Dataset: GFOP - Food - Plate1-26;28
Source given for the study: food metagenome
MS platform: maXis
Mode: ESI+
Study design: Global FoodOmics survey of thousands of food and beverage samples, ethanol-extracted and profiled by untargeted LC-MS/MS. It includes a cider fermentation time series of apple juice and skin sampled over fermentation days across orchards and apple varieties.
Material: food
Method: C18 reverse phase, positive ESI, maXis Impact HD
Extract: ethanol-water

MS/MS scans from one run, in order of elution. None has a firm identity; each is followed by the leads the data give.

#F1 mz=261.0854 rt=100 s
very strong (over 60%): [170.0587 [C11H8NO+]]
strong (25 to 60%): [188.0690 [C11H10NO2+]]
medium (5 to 25%): [142.0630 [C10H8N+], 145.0737 [C9H9N2+], 171.0613]
weak (up to 5%): [115.0524, 143.0656]
Which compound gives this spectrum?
Tentatively O=C(O)C1Cc2c([nH]c3ccccc23)C(C(=O)O)N1 (C13H12N2O4, [M+H]+).
Chance of each structure for C13H12N2O4 [M+H]+: O=C(O)C1Cc2c([nH]c3ccccc23)C(C(=O)O)N1 (0.59); none of these (0.41)

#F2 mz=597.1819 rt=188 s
very strong (over 60%): [273.0740 [C15H13O5+]]
medium (5 to 25%): [147.0438 [C9H7O2+], 153.0161 [C7H5O4+], 195.0249, 219.0285 [C11H7O5+], 231.0267 [C12H7O5+], 237.0328, 243.0301 [C6H11O10+], 261.0379 [C13H9O6+], 274.0796, 285.0375 [C15H9O6+], 291.0479 [C14H11O7+], 297.0379 [C16H9O6+], 303.0523 [C8H15O12+], 321.0574 [C15H13O8+], 327.0446 [C17H11O7+], 327.0820 [C18H15O6+], 339.0782, 345.0614 [C10H17O13+], 346.0599, 357.0582 [C18H13O8+], 363.0655 [C17H15O9+], 369.0520, 423.1042, 441.1132]
Annotation?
C27H33O15+; most likely C27H32O15 as [M+H]+. No structure assigned.

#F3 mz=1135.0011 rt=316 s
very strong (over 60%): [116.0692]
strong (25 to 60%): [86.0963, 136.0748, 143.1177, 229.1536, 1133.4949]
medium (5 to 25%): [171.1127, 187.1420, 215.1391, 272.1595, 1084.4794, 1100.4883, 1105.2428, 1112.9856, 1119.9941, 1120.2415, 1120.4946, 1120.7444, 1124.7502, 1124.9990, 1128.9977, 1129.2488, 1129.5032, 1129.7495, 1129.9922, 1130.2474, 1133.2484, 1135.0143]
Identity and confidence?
Low-mass fragments fit 143.1177 C7H15N2O+, 116.0692 C5H10NO2+, 86.0963 C5H12N+. No formula scored well. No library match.

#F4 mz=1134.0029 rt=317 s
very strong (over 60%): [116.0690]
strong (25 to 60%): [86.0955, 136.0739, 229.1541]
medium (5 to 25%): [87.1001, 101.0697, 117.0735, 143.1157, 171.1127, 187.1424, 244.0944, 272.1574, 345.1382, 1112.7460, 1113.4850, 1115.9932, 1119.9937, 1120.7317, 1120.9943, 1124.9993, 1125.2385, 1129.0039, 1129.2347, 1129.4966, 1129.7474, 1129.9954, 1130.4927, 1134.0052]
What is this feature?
Low-mass fragments fit 116.0690 C5H10NO2+, 101.0697 C4H9N2O+, 86.0955 C5H12N+. No formula scored well. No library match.

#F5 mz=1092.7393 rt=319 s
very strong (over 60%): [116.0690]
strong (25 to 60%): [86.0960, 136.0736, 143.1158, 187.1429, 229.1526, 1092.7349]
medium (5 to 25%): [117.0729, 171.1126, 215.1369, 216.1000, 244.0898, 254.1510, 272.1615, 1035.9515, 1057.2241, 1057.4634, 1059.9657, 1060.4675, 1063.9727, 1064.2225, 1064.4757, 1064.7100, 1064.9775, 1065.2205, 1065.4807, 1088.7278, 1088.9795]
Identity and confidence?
Low-mass fragments fit 116.0690 C5H10NO2+, 86.0960 C5H12N+. No formula scored well. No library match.

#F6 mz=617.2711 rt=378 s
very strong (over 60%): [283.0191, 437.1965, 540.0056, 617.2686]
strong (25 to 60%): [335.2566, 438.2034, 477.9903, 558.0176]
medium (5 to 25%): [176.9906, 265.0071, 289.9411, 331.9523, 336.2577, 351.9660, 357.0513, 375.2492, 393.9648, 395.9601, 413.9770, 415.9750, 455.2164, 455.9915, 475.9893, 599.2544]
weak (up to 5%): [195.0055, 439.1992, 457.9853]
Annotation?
Composition C27H47NaO12P+; not identified further.

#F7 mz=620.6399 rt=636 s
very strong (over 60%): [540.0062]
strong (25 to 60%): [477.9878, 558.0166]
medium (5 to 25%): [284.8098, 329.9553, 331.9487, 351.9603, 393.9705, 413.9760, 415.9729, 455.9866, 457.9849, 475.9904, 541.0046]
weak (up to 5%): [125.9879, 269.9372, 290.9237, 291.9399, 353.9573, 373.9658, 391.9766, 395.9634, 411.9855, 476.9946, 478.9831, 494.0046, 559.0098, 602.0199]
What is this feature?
Likely inorganic or metal-containing ion. This scan alone may not settle the call.

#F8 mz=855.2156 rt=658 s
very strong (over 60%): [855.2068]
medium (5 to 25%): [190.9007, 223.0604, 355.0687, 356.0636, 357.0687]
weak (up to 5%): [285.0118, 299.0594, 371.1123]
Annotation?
Likely siloxane background ion.
